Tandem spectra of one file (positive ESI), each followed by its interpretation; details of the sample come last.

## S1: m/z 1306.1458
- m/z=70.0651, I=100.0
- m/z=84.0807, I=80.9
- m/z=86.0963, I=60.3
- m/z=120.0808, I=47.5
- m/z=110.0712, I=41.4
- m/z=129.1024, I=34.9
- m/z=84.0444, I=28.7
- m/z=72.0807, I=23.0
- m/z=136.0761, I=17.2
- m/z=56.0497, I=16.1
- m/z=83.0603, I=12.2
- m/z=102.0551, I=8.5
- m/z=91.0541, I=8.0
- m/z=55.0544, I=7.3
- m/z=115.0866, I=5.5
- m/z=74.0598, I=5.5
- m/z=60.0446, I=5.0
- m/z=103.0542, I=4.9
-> Low-mass fragments fit 86.0963 C5H12N+, 84.0807 C5H10N+, 70.0651 C4H8N+. Commonly read as 86.0963 (leucine or isoleucine immonium), 84.0807 (lysine or pipecolate immonium), 70.0651 (proline immonium), though other structures fit. RT = 4.9 min

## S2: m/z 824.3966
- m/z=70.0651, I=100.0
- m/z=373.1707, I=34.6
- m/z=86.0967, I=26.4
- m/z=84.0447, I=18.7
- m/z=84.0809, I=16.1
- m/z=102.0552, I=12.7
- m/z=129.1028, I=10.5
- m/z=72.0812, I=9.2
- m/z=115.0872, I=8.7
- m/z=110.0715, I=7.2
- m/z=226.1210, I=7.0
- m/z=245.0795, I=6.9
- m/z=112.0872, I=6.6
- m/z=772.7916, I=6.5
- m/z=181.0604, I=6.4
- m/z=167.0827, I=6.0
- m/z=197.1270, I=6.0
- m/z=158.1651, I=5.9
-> Low-mass fragments fit 86.0967 C5H12N+, 84.0447 C4H6NO+, 70.0651 C4H8N+. Commonly read as 86.0967 (leucine or isoleucine immonium), 84.0447 (glutamate or glutamine fragment), 70.0651 (proline immonium), though other structures fit. RT = 4.3 min

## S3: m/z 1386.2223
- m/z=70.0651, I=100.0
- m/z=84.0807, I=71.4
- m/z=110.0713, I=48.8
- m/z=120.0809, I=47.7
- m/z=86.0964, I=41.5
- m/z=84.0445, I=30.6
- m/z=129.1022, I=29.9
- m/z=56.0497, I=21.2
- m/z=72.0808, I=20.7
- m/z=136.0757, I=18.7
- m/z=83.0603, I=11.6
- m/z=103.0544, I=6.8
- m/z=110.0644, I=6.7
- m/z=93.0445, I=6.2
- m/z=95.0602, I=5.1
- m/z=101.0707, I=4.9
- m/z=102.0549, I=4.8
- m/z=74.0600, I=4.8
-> Low-mass fragments fit 110.0713 C5H8N3+, 84.0807 C5H10N+, 70.0651 C4H8N+. Commonly read as 110.0713 (histidine immonium), 84.0807 (lysine or pipecolate immonium), 70.0651 (proline immonium), though other structures fit. RT = 4.9 min

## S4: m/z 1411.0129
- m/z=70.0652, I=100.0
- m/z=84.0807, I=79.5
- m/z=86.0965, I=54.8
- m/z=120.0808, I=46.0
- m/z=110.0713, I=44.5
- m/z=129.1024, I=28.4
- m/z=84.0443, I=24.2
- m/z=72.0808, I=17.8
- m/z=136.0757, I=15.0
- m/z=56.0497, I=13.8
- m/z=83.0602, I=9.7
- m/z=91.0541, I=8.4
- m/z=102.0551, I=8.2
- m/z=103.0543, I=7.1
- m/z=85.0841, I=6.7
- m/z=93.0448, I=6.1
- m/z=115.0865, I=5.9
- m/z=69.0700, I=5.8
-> Low-mass fragments fit 86.0965 C5H12N+, 84.0807 C5H10N+, 70.0652 C4H8N+. Commonly read as 86.0965 (leucine or isoleucine immonium), 84.0807 (lysine or pipecolate immonium), 70.0652 (proline immonium), though other structures fit. RT = 4.9 min

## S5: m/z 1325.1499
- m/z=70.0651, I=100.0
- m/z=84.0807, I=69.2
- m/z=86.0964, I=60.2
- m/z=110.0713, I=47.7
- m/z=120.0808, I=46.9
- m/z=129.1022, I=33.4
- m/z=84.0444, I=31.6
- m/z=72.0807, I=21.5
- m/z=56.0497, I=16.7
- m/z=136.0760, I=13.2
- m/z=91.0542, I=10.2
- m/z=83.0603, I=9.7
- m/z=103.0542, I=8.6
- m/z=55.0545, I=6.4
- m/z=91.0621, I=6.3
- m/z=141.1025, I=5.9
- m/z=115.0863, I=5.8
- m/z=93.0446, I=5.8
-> Low-mass fragments fit 86.0964 C5H12N+, 84.0807 C5H10N+, 70.0651 C4H8N+. Commonly read as 86.0964 (leucine or isoleucine immonium), 84.0807 (lysine or pipecolate immonium), 70.0651 (proline immonium), though other structures fit. RT = 4.9 min

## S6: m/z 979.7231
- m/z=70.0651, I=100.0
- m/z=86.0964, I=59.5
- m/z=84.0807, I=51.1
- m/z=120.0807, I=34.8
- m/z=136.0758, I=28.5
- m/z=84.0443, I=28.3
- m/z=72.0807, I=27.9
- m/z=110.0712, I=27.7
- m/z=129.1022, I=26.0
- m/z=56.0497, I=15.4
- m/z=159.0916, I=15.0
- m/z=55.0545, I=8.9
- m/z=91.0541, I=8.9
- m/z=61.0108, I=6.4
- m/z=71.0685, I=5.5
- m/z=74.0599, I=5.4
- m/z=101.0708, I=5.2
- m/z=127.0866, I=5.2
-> Low-mass fragments fit 86.0964 C5H12N+, 84.0807 C5H10N+, 70.0651 C4H8N+. Commonly read as 86.0964 (leucine or isoleucine immonium), 84.0807 (lysine or pipecolate immonium), 70.0651 (proline immonium), though other structures fit. RT = 5.0 min

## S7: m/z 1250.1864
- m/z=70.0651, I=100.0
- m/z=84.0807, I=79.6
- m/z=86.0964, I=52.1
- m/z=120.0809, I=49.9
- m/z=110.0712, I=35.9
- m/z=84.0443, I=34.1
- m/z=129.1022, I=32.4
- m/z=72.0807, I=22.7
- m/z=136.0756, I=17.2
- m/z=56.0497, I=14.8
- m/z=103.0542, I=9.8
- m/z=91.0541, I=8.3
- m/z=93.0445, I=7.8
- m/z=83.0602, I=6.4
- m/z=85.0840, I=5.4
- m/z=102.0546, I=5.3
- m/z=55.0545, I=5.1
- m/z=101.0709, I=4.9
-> Low-mass fragments fit 86.0964 C5H12N+, 84.0807 C5H10N+, 70.0651 C4H8N+. Commonly read as 86.0964 (leucine or isoleucine immonium), 84.0807 (lysine or pipecolate immonium), 70.0651 (proline immonium), though other structures fit. RT = 4.9 min

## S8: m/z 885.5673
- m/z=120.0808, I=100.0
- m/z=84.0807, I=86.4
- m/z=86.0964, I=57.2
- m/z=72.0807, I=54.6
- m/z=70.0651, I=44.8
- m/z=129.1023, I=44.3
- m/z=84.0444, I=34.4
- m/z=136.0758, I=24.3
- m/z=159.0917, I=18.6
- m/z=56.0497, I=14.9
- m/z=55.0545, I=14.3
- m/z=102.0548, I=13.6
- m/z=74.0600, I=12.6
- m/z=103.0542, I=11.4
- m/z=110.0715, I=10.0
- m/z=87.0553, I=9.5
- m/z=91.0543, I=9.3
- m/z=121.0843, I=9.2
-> Low-mass fragments fit 120.0808 C8H10N+, 86.0964 C5H12N+, 84.0807 C5H10N+. Commonly read as 120.0808 (phenylalanine immonium), 86.0964 (leucine or isoleucine immonium), 84.0807 (lysine or pipecolate immonium), though other structures fit. RT = 4.7 min

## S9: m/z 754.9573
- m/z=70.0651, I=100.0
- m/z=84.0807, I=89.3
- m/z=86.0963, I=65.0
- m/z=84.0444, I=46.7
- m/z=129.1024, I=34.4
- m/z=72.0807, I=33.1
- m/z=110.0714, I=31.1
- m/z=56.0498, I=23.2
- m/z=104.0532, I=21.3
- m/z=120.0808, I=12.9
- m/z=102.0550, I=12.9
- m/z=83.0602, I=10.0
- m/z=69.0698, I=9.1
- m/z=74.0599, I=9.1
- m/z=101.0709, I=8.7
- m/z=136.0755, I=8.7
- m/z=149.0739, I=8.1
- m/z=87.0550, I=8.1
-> Low-mass fragments fit 86.0963 C5H12N+, 84.0807 C5H10N+, 70.0651 C4H8N+. Commonly read as 86.0963 (leucine or isoleucine immonium), 84.0807 (lysine or pipecolate immonium), 70.0651 (proline immonium), though other structures fit. RT = 4.5 min

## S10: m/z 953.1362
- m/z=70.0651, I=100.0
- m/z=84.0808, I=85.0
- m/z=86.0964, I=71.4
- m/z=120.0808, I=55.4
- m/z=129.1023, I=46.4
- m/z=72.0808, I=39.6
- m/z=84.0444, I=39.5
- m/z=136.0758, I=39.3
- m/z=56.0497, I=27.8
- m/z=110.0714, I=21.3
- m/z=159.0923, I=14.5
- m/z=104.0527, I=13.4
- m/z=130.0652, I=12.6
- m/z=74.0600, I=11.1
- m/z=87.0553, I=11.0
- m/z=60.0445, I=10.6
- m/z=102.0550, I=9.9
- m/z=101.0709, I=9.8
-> Low-mass fragments fit 86.0964 C5H12N+, 84.0808 C5H10N+, 70.0651 C4H8N+. Commonly read as 86.0964 (leucine or isoleucine immonium), 84.0808 (lysine or pipecolate immonium), 70.0651 (proline immonium), though other structures fit. RT = 5.0 min

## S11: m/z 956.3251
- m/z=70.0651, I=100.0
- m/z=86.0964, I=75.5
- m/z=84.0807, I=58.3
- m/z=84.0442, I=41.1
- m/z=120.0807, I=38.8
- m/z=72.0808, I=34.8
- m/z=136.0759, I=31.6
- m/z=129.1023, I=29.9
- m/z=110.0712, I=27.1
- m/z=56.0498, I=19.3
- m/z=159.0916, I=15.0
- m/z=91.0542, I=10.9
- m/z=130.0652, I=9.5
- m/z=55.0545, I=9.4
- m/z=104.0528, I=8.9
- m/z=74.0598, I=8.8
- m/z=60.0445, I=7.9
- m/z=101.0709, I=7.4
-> Low-mass fragments fit 86.0964 C5H12N+, 84.0807 C5H10N+, 70.0651 C4H8N+. Commonly read as 86.0964 (leucine or isoleucine immonium), 84.0807 (lysine or pipecolate immonium), 70.0651 (proline immonium), though other structures fit. RT = 5.0 min

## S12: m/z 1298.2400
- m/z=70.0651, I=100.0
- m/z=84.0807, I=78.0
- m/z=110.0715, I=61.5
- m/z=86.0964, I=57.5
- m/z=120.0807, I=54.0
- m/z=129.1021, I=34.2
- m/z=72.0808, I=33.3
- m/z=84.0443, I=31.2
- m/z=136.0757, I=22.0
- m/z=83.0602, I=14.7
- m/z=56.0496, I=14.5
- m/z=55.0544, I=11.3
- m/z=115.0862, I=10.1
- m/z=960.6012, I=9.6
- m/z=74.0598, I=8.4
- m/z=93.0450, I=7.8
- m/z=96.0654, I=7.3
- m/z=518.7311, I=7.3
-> Low-mass fragments fit 110.0715 C5H8N3+, 84.0807 C5H10N+, 70.0651 C4H8N+. Commonly read as 110.0715 (histidine immonium), 84.0807 (lysine or pipecolate immonium), 70.0651 (proline immonium), though other structures fit. RT = 4.9 min

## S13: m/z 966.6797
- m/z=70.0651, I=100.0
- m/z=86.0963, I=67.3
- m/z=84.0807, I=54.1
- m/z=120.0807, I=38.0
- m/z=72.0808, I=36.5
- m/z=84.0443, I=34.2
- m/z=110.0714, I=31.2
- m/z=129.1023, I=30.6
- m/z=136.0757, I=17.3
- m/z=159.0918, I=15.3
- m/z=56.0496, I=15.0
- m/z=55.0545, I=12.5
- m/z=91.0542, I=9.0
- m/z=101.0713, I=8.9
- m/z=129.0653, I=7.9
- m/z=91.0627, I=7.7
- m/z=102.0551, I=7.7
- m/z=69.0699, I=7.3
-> Low-mass fragments fit 86.0963 C5H12N+, 84.0807 C5H10N+, 70.0651 C4H8N+. Commonly read as 86.0963 (leucine or isoleucine immonium), 84.0807 (lysine or pipecolate immonium), 70.0651 (proline immonium), though other structures fit. RT = 5.0 min

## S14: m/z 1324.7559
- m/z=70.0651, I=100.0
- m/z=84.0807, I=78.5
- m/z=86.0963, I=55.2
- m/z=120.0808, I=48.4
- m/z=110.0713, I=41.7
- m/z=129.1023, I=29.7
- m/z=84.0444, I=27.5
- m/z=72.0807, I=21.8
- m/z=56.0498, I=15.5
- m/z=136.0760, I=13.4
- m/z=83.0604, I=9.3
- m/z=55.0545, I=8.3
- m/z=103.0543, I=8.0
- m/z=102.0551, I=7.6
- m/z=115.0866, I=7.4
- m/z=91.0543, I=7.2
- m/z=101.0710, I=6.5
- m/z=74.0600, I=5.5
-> Low-mass fragments fit 86.0963 C5H12N+, 84.0807 C5H10N+, 70.0651 C4H8N+. Commonly read as 86.0963 (leucine or isoleucine immonium), 84.0807 (lysine or pipecolate immonium), 70.0651 (proline immonium), though other structures fit. RT = 4.9 min

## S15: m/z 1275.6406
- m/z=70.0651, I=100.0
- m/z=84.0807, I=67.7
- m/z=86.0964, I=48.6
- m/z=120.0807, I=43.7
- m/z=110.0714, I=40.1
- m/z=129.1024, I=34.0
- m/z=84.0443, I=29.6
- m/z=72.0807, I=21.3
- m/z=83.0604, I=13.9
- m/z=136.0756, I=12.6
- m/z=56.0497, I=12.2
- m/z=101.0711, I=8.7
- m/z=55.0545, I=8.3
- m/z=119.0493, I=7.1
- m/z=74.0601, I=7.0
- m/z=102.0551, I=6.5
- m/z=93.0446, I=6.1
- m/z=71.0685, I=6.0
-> Low-mass fragments fit 86.0964 C5H12N+, 84.0807 C5H10N+, 70.0651 C4H8N+. Commonly read as 86.0964 (leucine or isoleucine immonium), 84.0807 (lysine or pipecolate immonium), 70.0651 (proline immonium), though other structures fit. RT = 4.9 min

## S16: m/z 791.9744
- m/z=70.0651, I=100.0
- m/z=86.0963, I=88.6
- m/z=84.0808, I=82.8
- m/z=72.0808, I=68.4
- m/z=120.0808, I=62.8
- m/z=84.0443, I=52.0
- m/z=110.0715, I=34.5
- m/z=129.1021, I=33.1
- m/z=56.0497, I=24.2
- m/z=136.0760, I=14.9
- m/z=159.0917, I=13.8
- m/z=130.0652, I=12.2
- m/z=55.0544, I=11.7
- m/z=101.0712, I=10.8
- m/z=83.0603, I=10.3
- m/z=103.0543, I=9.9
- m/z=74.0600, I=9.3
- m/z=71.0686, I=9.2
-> Low-mass fragments fit 86.0963 C5H12N+, 84.0808 C5H10N+, 70.0651 C4H8N+. Commonly read as 86.0963 (leucine or isoleucine immonium), 84.0808 (lysine or pipecolate immonium), 70.0651 (proline immonium), though other structures fit. RT = 5.0 min

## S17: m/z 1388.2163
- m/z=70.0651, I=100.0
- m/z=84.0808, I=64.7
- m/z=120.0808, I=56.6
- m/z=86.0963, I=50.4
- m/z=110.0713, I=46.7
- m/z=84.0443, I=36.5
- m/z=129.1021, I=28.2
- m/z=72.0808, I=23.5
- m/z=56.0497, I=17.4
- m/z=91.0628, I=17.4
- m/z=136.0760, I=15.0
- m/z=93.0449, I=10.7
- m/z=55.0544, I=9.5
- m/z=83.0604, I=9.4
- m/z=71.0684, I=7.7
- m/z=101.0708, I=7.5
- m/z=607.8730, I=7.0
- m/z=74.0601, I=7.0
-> Low-mass fragments fit 120.0808 C8H10N+, 84.0808 C5H10N+, 70.0651 C4H8N+. Commonly read as 120.0808 (phenylalanine immonium), 84.0808 (lysine or pipecolate immonium), 70.0651 (proline immonium), though other structures fit. RT = 4.8 min

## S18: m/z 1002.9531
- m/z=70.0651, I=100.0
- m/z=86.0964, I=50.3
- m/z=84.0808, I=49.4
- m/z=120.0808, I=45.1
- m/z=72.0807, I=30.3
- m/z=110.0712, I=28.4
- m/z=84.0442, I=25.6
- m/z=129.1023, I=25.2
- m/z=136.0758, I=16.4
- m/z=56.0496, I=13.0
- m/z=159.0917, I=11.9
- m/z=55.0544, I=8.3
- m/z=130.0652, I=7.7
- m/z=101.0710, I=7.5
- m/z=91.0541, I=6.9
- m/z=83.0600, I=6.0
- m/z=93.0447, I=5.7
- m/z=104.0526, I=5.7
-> Low-mass fragments fit 86.0964 C5H12N+, 84.0808 C5H10N+, 70.0651 C4H8N+. Commonly read as 86.0964 (leucine or isoleucine immonium), 84.0808 (lysine or pipecolate immonium), 70.0651 (proline immonium), though other structures fit. RT = 5.0 min

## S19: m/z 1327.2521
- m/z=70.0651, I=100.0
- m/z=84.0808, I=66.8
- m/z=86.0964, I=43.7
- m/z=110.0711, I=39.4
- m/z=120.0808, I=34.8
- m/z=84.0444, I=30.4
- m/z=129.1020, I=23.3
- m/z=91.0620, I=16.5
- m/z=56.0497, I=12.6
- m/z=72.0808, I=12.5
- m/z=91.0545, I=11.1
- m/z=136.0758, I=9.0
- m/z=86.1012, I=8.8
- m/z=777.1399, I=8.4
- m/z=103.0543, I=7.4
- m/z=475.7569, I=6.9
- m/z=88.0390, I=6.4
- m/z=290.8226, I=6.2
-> Low-mass fragments fit 86.0964 C5H12N+, 84.0808 C5H10N+, 70.0651 C4H8N+. Commonly read as 86.0964 (leucine or isoleucine immonium), 84.0808 (lysine or pipecolate immonium), 70.0651 (proline immonium), though other structures fit. RT = 5.0 min

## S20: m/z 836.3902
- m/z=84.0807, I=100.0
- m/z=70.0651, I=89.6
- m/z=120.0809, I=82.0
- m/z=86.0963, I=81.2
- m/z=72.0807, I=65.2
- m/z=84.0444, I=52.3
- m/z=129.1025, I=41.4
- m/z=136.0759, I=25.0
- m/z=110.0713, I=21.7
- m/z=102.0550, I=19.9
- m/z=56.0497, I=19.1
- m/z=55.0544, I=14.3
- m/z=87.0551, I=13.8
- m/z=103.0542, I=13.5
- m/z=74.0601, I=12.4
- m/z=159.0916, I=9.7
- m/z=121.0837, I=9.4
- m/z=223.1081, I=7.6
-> Low-mass fragments fit 120.0809 C8H10N+, 84.0807 C5H10N+, 70.0651 C4H8N+. Commonly read as 120.0809 (phenylalanine immonium), 84.0807 (lysine or pipecolate immonium), 70.0651 (proline immonium), though other structures fit. RT = 4.8 min

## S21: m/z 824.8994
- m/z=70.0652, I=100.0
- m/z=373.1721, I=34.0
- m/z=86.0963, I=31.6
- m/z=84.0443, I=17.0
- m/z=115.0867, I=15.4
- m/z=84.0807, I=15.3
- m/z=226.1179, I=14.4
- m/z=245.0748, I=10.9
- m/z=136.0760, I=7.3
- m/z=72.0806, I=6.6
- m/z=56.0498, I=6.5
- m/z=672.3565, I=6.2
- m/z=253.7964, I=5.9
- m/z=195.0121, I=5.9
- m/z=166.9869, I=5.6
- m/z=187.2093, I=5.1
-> Low-mass fragments fit 86.0963 C5H12N+, 84.0443 C4H6NO+, 70.0652 C4H8N+. Commonly read as 86.0963 (leucine or isoleucine immonium), 84.0443 (glutamate or glutamine fragment), 70.0652 (proline immonium), though other structures fit. RT = 4.3 min

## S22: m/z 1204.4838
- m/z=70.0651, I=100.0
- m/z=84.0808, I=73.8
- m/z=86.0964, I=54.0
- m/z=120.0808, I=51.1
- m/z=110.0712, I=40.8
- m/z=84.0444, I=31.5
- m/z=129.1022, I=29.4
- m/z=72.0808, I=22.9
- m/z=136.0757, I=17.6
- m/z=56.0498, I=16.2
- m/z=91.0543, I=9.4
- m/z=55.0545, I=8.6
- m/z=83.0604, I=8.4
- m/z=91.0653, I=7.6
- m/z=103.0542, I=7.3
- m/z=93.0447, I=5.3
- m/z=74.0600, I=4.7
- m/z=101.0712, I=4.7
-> Low-mass fragments fit 86.0964 C5H12N+, 84.0808 C5H10N+, 70.0651 C4H8N+. Commonly read as 86.0964 (leucine or isoleucine immonium), 84.0808 (lysine or pipecolate immonium), 70.0651 (proline immonium), though other structures fit. RT = 4.9 min

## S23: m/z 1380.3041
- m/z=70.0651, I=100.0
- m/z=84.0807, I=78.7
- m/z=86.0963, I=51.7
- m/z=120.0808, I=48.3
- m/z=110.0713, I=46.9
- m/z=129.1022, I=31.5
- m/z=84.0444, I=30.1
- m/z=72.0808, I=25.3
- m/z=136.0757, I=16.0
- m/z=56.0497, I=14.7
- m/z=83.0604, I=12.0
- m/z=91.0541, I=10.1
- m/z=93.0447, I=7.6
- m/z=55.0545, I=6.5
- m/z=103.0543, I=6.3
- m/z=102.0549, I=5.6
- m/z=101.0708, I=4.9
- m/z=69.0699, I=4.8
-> Low-mass fragments fit 86.0963 C5H12N+, 84.0807 C5H10N+, 70.0651 C4H8N+. Commonly read as 86.0963 (leucine or isoleucine immonium), 84.0807 (lysine or pipecolate immonium), 70.0651 (proline immonium), though other structures fit. RT = 4.9 min

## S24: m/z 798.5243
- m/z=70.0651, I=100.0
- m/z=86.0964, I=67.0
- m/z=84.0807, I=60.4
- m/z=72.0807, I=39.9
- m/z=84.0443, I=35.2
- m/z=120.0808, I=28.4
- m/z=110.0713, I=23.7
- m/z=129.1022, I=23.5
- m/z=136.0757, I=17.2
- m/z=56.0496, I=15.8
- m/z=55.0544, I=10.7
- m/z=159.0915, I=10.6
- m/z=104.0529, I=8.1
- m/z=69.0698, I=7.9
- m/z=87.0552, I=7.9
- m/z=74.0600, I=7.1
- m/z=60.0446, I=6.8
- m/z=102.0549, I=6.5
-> Low-mass fragments fit 86.0964 C5H12N+, 84.0807 C5H10N+, 70.0651 C4H8N+. Commonly read as 86.0964 (leucine or isoleucine immonium), 84.0807 (lysine or pipecolate immonium), 70.0651 (proline immonium), though other structures fit. RT = 5.0 min

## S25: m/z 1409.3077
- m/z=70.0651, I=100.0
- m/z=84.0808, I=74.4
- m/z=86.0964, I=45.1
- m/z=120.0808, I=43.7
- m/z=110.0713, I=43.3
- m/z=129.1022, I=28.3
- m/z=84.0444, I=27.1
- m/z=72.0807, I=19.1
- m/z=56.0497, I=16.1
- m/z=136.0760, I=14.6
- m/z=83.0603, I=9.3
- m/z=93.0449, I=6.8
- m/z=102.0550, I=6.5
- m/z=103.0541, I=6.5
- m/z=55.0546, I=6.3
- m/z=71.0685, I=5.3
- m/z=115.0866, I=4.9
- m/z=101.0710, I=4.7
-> Low-mass fragments fit 86.0964 C5H12N+, 84.0808 C5H10N+, 70.0651 C4H8N+. Commonly read as 86.0964 (leucine or isoleucine immonium), 84.0808 (lysine or pipecolate immonium), 70.0651 (proline immonium), though other structures fit. RT = 4.9 min

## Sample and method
Organism or sample type: Mus musculus
Acquired on: Q Exactive
Study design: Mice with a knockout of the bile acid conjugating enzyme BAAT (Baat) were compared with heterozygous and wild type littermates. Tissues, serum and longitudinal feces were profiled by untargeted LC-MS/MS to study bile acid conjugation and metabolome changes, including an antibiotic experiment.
Material: ileum
Extract: 70% methanol
Title: BAAT knockout mouse metabolome
Keywords: Mouse, bile acid, BAAT
